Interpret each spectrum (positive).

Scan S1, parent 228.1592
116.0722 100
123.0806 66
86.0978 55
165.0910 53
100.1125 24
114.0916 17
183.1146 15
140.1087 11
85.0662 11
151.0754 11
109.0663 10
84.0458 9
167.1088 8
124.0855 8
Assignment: Composition C12H22NO3+; not identified further. This scan alone may not settle the call. RT = 1.3 min

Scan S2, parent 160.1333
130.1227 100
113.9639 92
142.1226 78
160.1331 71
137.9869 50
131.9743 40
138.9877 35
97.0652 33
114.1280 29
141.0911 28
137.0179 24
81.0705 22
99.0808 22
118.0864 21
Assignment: Composition C8H18NO2+; not identified further. RT = 1.3 min

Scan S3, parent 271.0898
271.0897 100 C9H16N2NaO6+ precursor
139.0477 73 C4H8N2NaO2+ (loss of C5H8O4)
155.0313 49 C5H8NaO4+ (loss of C4H8N2O2)
99.0445 8 C5H7O2+ (loss of C4H9N2NaO4)
109.0664 6
95.0504 5
202.1460 4
114.0930 4
81.0712 4
149.0980 4
123.0458 4
213.1152 4
127.0772 4
140.0526 4
Assignment: [M+Na]+ of C9H16N2O6; best candidate, uncertain: Tetrahydrouridine, O=C1NC(O)CCN1C1OC(CO)C(O)C1O. This scan alone may not settle the call. RT = 1.4 min.
Ranked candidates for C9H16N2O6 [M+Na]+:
54% Tetrahydrouridine, O=C1NC(O)CCN1C1OC(CO)C(O)C1O
46% something else

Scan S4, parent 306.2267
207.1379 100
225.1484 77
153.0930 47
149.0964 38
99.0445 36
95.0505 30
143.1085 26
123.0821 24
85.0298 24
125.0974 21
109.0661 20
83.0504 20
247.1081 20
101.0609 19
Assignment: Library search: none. No formula scored well. By mass alone: 99.0445 C5H7O2+. RT = 1.5 min

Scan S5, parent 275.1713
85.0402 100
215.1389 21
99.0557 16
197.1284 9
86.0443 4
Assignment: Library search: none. Ranked ion formulas (unconfirmed): C11H23N4O4+ 0.77. If right, neutral C11H22N4O4, [M+H]+. If C11H23N4O4+: fragments: 215.1389 C10H19N2O3+, 197.1284 C10H17N2O2+, 99.0557 C4H7N2O+, 85.0402 C3H5N2O+. RT = 1.5 min

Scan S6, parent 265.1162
265.1160 100 C11H18N2NaO4+ precursor
120.0810 22 C8H10N+ (loss of C3H8NNaO4)
205.0840 6 C10H14NaO3+ (loss of CH4N2O)
116.0709 3 C5H10NO2+ (loss of C6H8NNaO2)
222.1136 2
207.1025 2
123.0442 2 C7H7O2+ (loss of C4H11N2NaO2)
121.0859 2
135.0809 2
109.0652 2 C7H9O+ (loss of C4H9N2NaO3)
99.0445 2 C5H7O2+ (loss of C6H11N2NaO2)
209.0793 2 C9H14NaO4+ (loss of C2H4N2)
167.0699 2 C9H11O3+ (loss of C2H7N2NaO)
165.0931 1
Assignment: Ion formula probably C11H18N2NaO4+. This ion alone may not settle the call. RT = 1.5 min

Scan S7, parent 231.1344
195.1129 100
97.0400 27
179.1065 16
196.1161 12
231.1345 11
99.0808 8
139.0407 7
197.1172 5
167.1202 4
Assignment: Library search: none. Ranked ion formulas (unconfirmed): C10H19N2O4+ 0.73. If right, neutral C10H18N2O4, [M+H]+. If C10H19N2O4+: main product ions: 195.1129 C10H15N2O2+, 99.0808 C6H11O+, 97.0400 C4H5N2O+. Losses from the precursor: 2 H2O to 195.1129. RT = 1.6 min

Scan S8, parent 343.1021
181.0494 100 C9H9O4+ (loss of C6H10O5)
144.1019 14
182.0529 11
325.0915 8 C15H17O8+ (loss of H2O)
81.0340 7 C5H5O+
140.0467 6
193.0493 6 C10H9O4+ (loss of C5H10O5)
155.0702 5 C8H11O3+ (loss of C7H8O6)
123.0442 5 C7H7O2+
85.0289 4 C4H5O2+
87.0446 4 C4H7O2+
Assignment: [M+H-H2O]+ of C15H20O10; a weak lead is COc1cc(C(=O)OCC2OC(O)C(O)C(O)C2O)cc(OC)c1O or something close to it. RT = 1.6 min.
Ranked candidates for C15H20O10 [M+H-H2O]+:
61% COc1cc(C(=O)OCC2OC(O)C(O)C(O)C2O)cc(OC)c1O
4% Benzoic acid + 1O, 2MeO, O-Hex, COc1cc(C(=O)OC2OC(CO)C(O)C(O)C2O)cc(OC)c1O
35% something else

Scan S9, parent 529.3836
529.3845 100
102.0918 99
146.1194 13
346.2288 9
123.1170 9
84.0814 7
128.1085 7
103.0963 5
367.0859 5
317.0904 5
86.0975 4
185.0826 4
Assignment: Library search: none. No formula scored well. By mass alone: 123.1170 C9H15+, 102.0918 C5H12NO+, 84.0814 C5H10N+. RT = 1.8 min

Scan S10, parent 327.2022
89.0602 100 C4H9O2+ (*CCOCCO)
133.0860 51 C6H13O3+ (*CCOCCOCCO)
197.0807 29
194.0574 25
251.0909 24
221.0807 23
107.0507 20
209.0806 19
177.1121 13 C8H17O4+ (*CCOCCOCCOCCO)
225.0544 11
103.0405 10
109.0653 8 C7H9O+
149.0982 8
85.0290 7 C4H5O2+
Assignment: C14H30O8, seen as [M+H]+; assigned to heptaethylene glycol, OCCOCCOCCOCCOCCOCCOCCO. Class: Organooxygen compounds. This scan alone may not settle the call. RT = 1.9 min.
Ranked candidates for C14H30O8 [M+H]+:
93% heptaethylene glycol, OCCOCCOCCOCCOCCOCCOCCO
7% something else

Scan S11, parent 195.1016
138.0661 100
195.1038 98 C11H15O3+ precursor
107.0494 72 C7H7O+ (loss of C4H8O2)
135.0805 60
167.0701 52 C9H11O3+ (loss of C2H4)
151.0388 49 C8H7O3+ (loss of C3H8)
163.0775 49
151.0753 46 C9H11O2+ (loss of C2H4O)
137.0960 45 C9H13O+ (loss of C2H2O2)
109.0651 36 C7H9O+ (loss of C4H6O2)
95.0495 35 C6H7O+ (loss of C5H8O2)
93.0703 33 C7H9+ (loss of C4H6O3)
107.0858 31 C8H11+ (loss of C3H4O3)
179.0701 31 C10H11O3+ (loss of CH4)
Assignment: Ion C11H15O3+, likely [M+H]+ of C11H14O3; structure open. RT = 2.0 min.
Ranked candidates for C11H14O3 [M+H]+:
14% Methoxyeugenol, C=CCc1cc(OC)c(O)c(OC)c1
3% 5-methoxy-2-methyl-3,4-dihydro-2H-1-benzopyran-4-OL, COc1cccc2c1C(O)CC(C)O2
83% something else

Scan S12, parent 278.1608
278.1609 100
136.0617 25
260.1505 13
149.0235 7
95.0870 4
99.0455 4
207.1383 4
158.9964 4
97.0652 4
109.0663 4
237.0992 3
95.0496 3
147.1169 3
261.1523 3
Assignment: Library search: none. Ranked ion formulas (unconfirmed): C13H20N5O2+ 0.71. If right, neutral C13H19N5O2, [M+H]+. If C13H20N5O2+: main product ions: 260.1505 C13H18N5O+, 136.0617 C5H6N5+, 97.0652 C6H9O+, 95.0496 C6H7O+. Losses from the precursor: H2O to 260.1505. RT = 2.0 min

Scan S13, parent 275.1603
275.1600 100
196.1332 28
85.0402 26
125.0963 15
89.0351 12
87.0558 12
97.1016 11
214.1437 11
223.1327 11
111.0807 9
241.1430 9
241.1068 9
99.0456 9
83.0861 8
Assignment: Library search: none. Ranked ion formulas (unconfirmed): C12H23N2O5+ 0.29. By mass alone: 111.0807 C7H11O+, 97.1016 C7H13+, 87.0558 C3H7N2O+, 85.0402 C3H5N2O+, 83.0861 C6H11+. RT = 2.1 min

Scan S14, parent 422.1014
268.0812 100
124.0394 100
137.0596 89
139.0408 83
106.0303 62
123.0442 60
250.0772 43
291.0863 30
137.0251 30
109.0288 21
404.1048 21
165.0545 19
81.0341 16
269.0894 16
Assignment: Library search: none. No formula scored well. By mass alone: 124.0394 C6H6NO2+, 123.0442 C7H7O2+, 109.0288 C6H5O2+, 81.0341 C5H5O+. RT = 2.2 min

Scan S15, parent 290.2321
139.0389 100
127.0755 80 C7H11O2+ (loss of C8H21NO2)
142.1226 49 C8H16NO+ (loss of C7H16O3)
154.1226 48 C9H16NO+ (loss of C6H16O3)
209.1534 46 C13H21O2+ (loss of C2H11NO2)
123.0442 44 C7H7O2+ (loss of C8H25NO2)
202.1073 43
123.1170 33 C9H15+ (loss of C6H17NO4)
102.0917 30 C5H12NO+ (loss of C10H20O3)
153.0909 23 C9H13O2+ (loss of C6H19NO2)
99.0445 22 C5H7O2+ (loss of C10H25NO2)
155.1261 22
109.1027 21
81.0705 20 C6H9+
Assignment: Ion formula probably C15H32NO4+. This scan alone may not settle the call. RT = 2.2 min

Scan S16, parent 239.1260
239.1255 100 C11H20NaO4+ precursor
111.0807 51 C7H11O+ (loss of C4H9NaO3)
99.0444 44 C5H7O2+ (loss of C6H13NaO2)
95.0496 19 C6H7O+ (loss of C5H13NaO3)
109.0652 16 C7H9O+ (loss of C4H11NaO3)
223.1363 16
123.0806 15
125.0962 14
161.0961 13 C11H13O+ (loss of H7NaO3)
153.0909 12 C9H13O2+ (loss of C2H7NaO2)
205.1255 12
127.0755 12 C7H11O2+ (loss of C4H9NaO2)
179.1066 12 C11H15O2+ (loss of H5NaO2)
221.1206 11
Assignment: Ion formula probably C11H20NaO4+. This ion alone may not settle the call. RT = 2.2 min

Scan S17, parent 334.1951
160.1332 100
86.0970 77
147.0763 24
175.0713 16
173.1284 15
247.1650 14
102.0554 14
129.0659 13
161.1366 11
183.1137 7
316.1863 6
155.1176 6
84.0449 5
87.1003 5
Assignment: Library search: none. No formula scored well. By mass alone: 160.1332 C8H18NO2+, 129.0659 C5H9N2O2+, 102.0554 C4H8NO2+, 86.0970 C5H12N+, 84.0449 C4H6NO+. RT = 2.2 min

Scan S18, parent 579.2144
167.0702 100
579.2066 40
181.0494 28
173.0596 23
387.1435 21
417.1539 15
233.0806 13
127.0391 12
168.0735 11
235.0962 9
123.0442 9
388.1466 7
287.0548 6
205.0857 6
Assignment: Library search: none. Ranked ion formulas (unconfirmed): C22H35N4O14+ 0.10. By mass alone: 127.0391 C6H7O3+, 123.0442 C7H7O2+. RT = 2.3 min

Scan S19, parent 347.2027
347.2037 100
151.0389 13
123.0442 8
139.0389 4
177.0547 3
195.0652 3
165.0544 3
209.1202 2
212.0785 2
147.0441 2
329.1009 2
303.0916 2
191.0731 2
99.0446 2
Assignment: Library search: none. No formula scored well. By mass alone: 139.0389 C7H7O3+, 123.0442 C7H7O2+, 99.0446 C5H7O2+. RT = 2.4 min

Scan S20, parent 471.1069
471.1070 100 C15H31NaO9P3+ precursor
177.0674 34
217.0604 4 C7H15NaO4P+
97.0053 4
181.0497 3 C9H9O4+
363.1095 3 C13H26NaO6P2+ (loss of C2H5O3P)
178.0710 3
81.0713 3
99.0819 3
135.0223 3
295.0465 2 C8H18NaO6P2+ (loss of C7H13O3P)
184.0758 2
86.0978 1
123.0458 1
Assignment: [M+Na]+ of C15H31O9P3; best candidate, uncertain: CCC1(COP(C)(=O)OCC2(CC)COP(C)(=O)OC2)COP(C)(=O)OC1. Class: Organic phosphonic acids and derivatives. This ion alone may not settle the call. RT = 2.5 min

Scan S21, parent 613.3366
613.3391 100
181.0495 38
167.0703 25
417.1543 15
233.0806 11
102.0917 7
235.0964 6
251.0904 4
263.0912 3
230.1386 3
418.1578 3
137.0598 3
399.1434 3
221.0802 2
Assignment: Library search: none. Ranked ion formulas (unconfirmed): C29H50N4O8P+ 0.09. By mass alone: 102.0917 C5H12NO+. RT = 2.5 min

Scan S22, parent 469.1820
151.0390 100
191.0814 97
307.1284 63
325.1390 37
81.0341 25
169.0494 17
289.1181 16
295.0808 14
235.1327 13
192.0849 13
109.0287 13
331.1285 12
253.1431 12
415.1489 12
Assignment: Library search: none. Ranked ion formulas (unconfirmed): C21H29N2O10+ 0.70. If right, neutral C21H28N2O10, [M+H]+. If C21H29N2O10+: peaks explained: 415.1489 C21H23N2O7+, 331.1285 C17H19N2O5+, 325.1390 C15H21N2O6+, 307.1284 C15H19N2O5+, 295.0808 C14H15O7+, 289.1181 C15H17N2O4+, 253.1431 C14H21O4+, 235.1327 C14H19O3+, 191.0814 C10H11N2O2+, 169.0494 C8H9O4+, 151.0390 C8H7O3+, 109.0287 C6H5O2+, 81.0341 C5H5O+. Losses from the precursor: C6H10O5 to 307.1284, C6H12O6 to 289.1181. RT = 2.5 min

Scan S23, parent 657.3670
657.3659 100 C28H58NaO15+ precursor
181.0494 12 C9H9O4+
137.0596 5 C8H9O2+
151.0390 4 C8H7O3+
163.0750 3 C10H11O2+
182.0554 2
267.1611 2
133.0661 1
327.1639 1 C13H27O9+
299.1539 1
184.0757 1
102.0929 1
152.0437 1
84.0818 1
Assignment: Likely HO-PEG14-OH, OCCOCCOCCOCCOCCOCCOCCOCCOCCOCCOCCOCCOCCOCCO (C28H58O15, [M+Na]+). Class: Organooxygen compounds. This ion alone may not settle the call. RT = 2.6 min

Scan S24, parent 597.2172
167.0702 100 C9H11O3+
181.0494 70 C9H9O4+
417.1540 55 C22H25O8+ (loss of C6H12O6)
233.0806 48 C13H13O4+
418.1580 15
235.0959 14 C13H15O4+
263.0914 14 C14H15O5+
107.0495 14 C7H7O+
168.0738 10
251.0953 10
221.0806 9 C12H13O4+
399.1445 8 C22H23O7+ (loss of C6H14O7)
234.0843 8
182.0558 8
Assignment: [M+H]+ of C28H36O14; a weak lead is COc1cc(C(=O)C2COC(c3cc(OC)c(OC4OC(CO)C(O)C(O)C4O)c(OC)c3)C2CO)cc(OC)c1O or something close to it. Class: Lignan glycosides. RT = 2.6 min

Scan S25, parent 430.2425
216.1229 100 C10H18NO4+
430.2433 33 C21H36NO8+ precursor
159.0652 24 C7H11O4+ (*CCOC(=O)CCC(=O)OC)
123.1170 24 C9H15+
217.1263 13
99.0444 11 C5H7O2+
115.0393 10 C5H7O3+ (*C(=O)CCC(=O)OC)
81.0705 8 C6H9+
102.0916 7 C5H12NO+
84.0814 5 C5H10N+ tetrahydropyridinium (piperidine type)
123.0442 5 C7H7O2+
95.0496 5 C6H7O+
109.0650 5 C7H9O+
183.1020 5 C10H15O3+
Assignment: Likely COC(=O)CCC(=O)OCCN1C(C)(C)CC(OC(=O)CCC(=O)OC)CC1(C)C (C21H35NO8, [M+H]+). RT = 2.7 min.
Ranked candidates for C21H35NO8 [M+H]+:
75% COC(=O)CCC(=O)OCCN1C(C)(C)CC(OC(=O)CCC(=O)OC)CC1(C)C
25% something else

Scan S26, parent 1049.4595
137.0597 100 C8H9O2+
163.0753 54 C10H11O2+
327.1588 48 C20H23O4+
133.0648 27 C9H9O+
295.1326 22 C19H19O3+
328.1622 11
151.0754 8 C9H11O2+
203.1066 8 C13H15O2+
138.0630 8
345.1692 7 C20H25O5+
131.0493 6 C9H7O+
164.0788 6
189.0909 5 C12H13O2+
296.1351 5
Assignment: Ion formula probably C52H73O22+. RT = 2.7 min.
Ranked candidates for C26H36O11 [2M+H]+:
30% Secoisolariciresinol monoglucoside, COc1cc(CC(CO)C(COC2OC(CO)C(O)C(O)C2O)Cc2ccc(O)c(OC)c2)ccc1O
3% COc1cc(CC(CO)C(CO)Cc2ccc(OC3OC(CO)C(O)C(O)C3O)c(OC)c2)ccc1O
67% something else

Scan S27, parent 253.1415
253.1409 100 C12H22NaO4+ precursor
109.0651 20 C7H9O+ (loss of C5H13NaO3)
235.1324 12
99.0444 12 C5H7O2+ (loss of C7H15NaO2)
123.0806 9
207.0993 9 C10H16NaO3+ (loss of C2H6O)
95.0496 9 C6H7O+ (loss of C6H15NaO3)
111.0808 8 C7H11O+ (loss of C5H11NaO3)
107.0871 8
209.1171 8
95.0860 8 C7H11+ (loss of C5H11NaO4)
81.0705 7 C6H9+ (loss of C6H13NaO4)
119.0858 7 C9H11+ (loss of C3H11NaO4)
149.0960 7 C10H13O+ (loss of C2H9NaO3)
Assignment: Ion formula probably C12H22NaO4+. The call may need more than this one scan. RT = 2.7 min

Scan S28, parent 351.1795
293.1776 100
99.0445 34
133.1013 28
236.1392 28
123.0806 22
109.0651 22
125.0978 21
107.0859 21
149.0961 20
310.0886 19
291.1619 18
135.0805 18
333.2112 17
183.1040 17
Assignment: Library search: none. No formula scored well. By mass alone: 149.0961 C10H13O+, 133.1013 C10H13+, 109.0651 C7H9O+, 107.0859 C8H11+, 99.0445 C5H7O2+. RT = 2.7 min

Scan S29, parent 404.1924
272.1503 100 C14H18N5O+ (loss of C5H8O4)
273.1534 20
167.0702 17 C9H11O3+
404.1921 10 C19H26N5O5+ precursor
Assignment: Ion C19H26N5O5+, likely [M+H]+ of C19H25N5O5; structure open. RT = 2.8 min.
Ranked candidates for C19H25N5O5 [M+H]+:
18% CCCCCC(=O)Cc1cnc2c3ncn(C4OC(CO)C(O)C4O)c3ncn12 (in silico)
3% Nc1nc(C#CCCCC2(O)CCC2)nc2c1ncn2C1OC(CO)C(O)C1O
79% something else

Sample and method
Species: Homo sapiens
MS platform: Q Exactive
Preparation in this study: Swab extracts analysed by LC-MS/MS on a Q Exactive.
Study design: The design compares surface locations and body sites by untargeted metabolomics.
Area: right
Material: skin swab
Data set: MS Human habitat Group 3
Keywords: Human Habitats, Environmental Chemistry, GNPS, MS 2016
